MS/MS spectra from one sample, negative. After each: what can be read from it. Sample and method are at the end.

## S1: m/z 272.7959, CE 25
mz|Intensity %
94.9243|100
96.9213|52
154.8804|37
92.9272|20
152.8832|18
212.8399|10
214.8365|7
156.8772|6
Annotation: Likely inorganic or metal-containing ion. Observed at 50 s.

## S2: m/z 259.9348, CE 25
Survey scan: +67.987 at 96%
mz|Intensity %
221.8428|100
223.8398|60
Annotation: Likely inorganic or metal-containing ion. A better scan would help confirm this. Observed at 46 s.

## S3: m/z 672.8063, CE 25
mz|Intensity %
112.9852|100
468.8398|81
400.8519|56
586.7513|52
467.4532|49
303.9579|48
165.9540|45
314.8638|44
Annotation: Likely inorganic or metal-containing ion. Observed at 45 s.

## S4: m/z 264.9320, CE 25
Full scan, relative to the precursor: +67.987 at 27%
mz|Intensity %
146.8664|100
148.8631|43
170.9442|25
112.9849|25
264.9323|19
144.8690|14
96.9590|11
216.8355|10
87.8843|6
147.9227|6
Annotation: Likely inorganic or metal-containing ion. Observed at 48 s.

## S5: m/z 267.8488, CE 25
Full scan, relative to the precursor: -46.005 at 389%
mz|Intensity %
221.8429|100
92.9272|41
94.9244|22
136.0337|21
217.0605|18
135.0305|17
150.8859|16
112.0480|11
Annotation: Likely inorganic or metal-containing ion. Observed at 48 s.

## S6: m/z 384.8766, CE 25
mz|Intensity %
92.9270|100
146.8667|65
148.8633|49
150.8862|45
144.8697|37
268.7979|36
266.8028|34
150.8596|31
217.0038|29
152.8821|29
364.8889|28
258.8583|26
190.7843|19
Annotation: Likely inorganic or metal-containing ion. The spectrum may be mixed. Observed at 45 s.

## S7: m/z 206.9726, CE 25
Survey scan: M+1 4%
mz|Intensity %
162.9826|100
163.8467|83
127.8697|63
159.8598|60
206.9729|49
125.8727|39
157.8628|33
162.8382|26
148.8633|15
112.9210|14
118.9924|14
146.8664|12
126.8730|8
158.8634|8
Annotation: Likely inorganic or metal-containing ion. Observed at 46 s.

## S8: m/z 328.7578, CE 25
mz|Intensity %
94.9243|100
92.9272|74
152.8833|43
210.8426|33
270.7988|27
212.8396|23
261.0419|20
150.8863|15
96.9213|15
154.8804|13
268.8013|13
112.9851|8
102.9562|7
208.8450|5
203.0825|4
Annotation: Likely inorganic or metal-containing ion. Observed at 50 s.

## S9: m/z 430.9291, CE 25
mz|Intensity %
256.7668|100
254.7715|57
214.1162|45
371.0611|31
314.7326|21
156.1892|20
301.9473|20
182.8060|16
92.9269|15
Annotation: Likely inorganic or metal-containing ion. The spectrum may be mixed. Observed at 46 s.

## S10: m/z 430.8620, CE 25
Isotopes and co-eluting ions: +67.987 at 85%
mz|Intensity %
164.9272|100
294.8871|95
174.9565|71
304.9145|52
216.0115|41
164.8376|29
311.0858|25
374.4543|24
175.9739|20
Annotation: Likely inorganic or metal-containing ion. Observed at 45 s.

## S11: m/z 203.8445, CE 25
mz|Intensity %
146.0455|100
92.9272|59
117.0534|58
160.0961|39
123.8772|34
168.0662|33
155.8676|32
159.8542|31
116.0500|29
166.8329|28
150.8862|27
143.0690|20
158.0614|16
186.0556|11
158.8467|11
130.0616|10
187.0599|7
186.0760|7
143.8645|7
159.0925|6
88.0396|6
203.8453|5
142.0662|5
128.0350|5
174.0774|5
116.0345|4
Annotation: Likely inorganic or metal-containing ion. A better scan would help confirm this. Observed at 49 s.

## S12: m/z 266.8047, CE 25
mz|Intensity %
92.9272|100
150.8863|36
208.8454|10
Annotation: Likely salt cluster ion: Cl5Na4-. Observed at 50 s.

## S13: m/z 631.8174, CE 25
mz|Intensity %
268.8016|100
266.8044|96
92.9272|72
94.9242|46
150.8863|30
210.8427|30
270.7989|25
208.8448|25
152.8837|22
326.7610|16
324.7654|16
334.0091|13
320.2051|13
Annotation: Likely inorganic or metal-containing ion. Observed at 49 s.

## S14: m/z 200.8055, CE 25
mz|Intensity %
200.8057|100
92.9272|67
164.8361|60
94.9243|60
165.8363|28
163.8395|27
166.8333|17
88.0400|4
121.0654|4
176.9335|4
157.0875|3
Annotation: Likely inorganic or metal-containing ion. Observed at 49 s.

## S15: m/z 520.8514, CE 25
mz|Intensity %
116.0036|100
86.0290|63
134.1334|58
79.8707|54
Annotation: Likely inorganic or metal-containing ion. A better scan would help confirm this. The spectrum may be mixed. Observed at 46 s.

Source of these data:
Organism or sample type: Homo sapiens
Mass spectrometer: ABI Sciex 6600 TripleTOF
Preparation in this study: Cells washed with PBS, extracted with cold methanol/acetonitrile (1:1), dried, redissolved in acetonitrile/water; HILIC (BEH Amide) with ammonium acetate/hydroxide and acetonitrile gradient; AB Sciex 6600 TripleTOF, positive and negative modes.
Sample metadata: material: Cultured cells; genotype: circLARP2 knockout; strain: PLC/PRF/5 (PLC) hepatocellular carcinoma cell line; chromatography: HILIC; ACQUITY UPLC BEH Amide (100 x 2.1mm,1.7um)
Title: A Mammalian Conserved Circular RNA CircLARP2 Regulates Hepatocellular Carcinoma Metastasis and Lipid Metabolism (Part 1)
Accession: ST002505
